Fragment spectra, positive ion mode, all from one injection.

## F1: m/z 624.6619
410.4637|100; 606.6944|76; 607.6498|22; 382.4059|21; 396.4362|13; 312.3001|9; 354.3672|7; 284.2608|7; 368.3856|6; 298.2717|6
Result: Tentative composition C41H86NO2+. A better scan would help confirm this. Observed at 25.6 min.

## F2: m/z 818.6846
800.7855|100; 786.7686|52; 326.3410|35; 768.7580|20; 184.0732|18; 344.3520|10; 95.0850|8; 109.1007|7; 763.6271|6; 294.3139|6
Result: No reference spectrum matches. No formula scored well. Fragments with one fitting formula: 109.1007 C8H13+, 95.0850 C7H11+. Observed at 25.6 min.

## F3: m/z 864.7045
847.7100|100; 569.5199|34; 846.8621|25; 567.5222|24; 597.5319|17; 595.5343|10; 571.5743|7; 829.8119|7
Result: Tentative composition C55H94NO6+. Observed at 25.7 min.

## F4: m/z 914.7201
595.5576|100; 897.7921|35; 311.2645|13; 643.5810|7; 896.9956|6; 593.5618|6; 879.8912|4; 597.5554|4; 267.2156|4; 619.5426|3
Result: Tentative composition C59H96NO6+. A better scan would help confirm this. Observed at 25.8 min.

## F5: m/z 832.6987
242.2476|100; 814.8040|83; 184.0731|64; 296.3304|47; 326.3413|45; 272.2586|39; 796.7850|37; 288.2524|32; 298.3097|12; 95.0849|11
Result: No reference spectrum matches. No formula scored well. Fragments with one fitting formula: 95.0849 C7H11+. Observed at 25.8 min.

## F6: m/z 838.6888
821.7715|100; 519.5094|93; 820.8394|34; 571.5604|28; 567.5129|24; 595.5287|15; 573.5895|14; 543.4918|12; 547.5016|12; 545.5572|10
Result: Tentative composition C53H92NO6+. Observed at 25.8 min.

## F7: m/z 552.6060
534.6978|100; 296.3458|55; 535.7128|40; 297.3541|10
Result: Likely inorganic or metal-containing ion. Observed at 25.8 min.

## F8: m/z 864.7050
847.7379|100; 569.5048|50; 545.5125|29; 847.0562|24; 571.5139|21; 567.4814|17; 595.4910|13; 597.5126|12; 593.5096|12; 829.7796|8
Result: Tentative composition C55H94NO6+. Likely class: Glycerolipids. Observed at 25.8 min.
Peak formulas, by exact mass: 597.5126: C39H67NO3+•; 595.4910: C36H67O6+; 593.5096: C37H69O5+; 569.5048: C42H65+; 545.5125: C33H69O5+

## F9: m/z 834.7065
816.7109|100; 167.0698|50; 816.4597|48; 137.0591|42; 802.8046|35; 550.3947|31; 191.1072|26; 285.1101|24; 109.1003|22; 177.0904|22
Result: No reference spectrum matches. No formula scored well. Fragments with one fitting formula: 109.1003 C8H13+. Observed at 25.8 min.

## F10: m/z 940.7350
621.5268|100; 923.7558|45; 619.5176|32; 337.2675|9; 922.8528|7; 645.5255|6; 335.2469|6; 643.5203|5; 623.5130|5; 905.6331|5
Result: Tentative composition C61H98NO6+. Observed at 25.9 min.
Peak formulas, by exact mass: 621.5268: C45H67N+•; 619.5176: C38H69NO5+•

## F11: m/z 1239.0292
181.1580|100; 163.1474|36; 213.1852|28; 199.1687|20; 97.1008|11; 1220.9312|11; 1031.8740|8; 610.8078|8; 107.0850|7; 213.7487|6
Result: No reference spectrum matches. No formula scored well. Fragments with one fitting formula: 163.1474 C12H19+, 107.0850 C8H11+, 97.1008 C7H13+. Observed at 25.9 min.

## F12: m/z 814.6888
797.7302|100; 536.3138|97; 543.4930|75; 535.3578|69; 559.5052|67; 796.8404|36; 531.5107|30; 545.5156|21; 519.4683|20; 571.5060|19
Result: Tentative composition C51H92NO6+. Observed at 25.9 min.

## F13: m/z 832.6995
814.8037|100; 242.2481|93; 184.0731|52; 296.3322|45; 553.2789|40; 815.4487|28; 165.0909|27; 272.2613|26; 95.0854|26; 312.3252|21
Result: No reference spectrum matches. No formula scored well. Fragments with one fitting formula: 95.0854 C7H11+. Observed at 25.9 min.

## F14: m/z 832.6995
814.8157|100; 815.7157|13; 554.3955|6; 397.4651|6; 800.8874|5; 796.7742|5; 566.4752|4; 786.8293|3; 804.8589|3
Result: Tentative composition C51H94NO7+. Another ion of the same compound would help confirm this. Observed at 25.9 min.

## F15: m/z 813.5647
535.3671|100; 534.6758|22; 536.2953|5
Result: C53H73N4O3+; most likely C53H72N4O3 as [M+H]+. No structure assigned. A better scan would help confirm this. Observed at 26.0 min.
Peak formulas, by exact mass: 535.3671: C37H47N2O+
Possible structures for C53H72N4O3 [M+H]+ (probability): C=CC1=C(C)C2=NC1=CC1=NC(=CC3=C(C)C4=C(O)CC(=C5NC(=C2)C(C)C5CCC(=O)OCC=C(C)CCCC(C)CCCC(C)CCCC(C)C)C4=N3)C(CC)=C1C (0.33); something else (0.67)

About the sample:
Source given for the study: soil microbial community
Mass spectrometer: LTQ Orbitrap Velos Pro
Preparation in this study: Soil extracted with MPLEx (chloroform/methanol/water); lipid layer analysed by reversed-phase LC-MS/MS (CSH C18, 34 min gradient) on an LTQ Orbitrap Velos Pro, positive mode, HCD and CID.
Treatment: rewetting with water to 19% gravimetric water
Material: arid grassland soil
Method: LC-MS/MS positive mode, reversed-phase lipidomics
Time: 90 min after wet-up
Project: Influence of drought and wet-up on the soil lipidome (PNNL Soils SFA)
Keywords: soil lipidomics, drought, wet-up
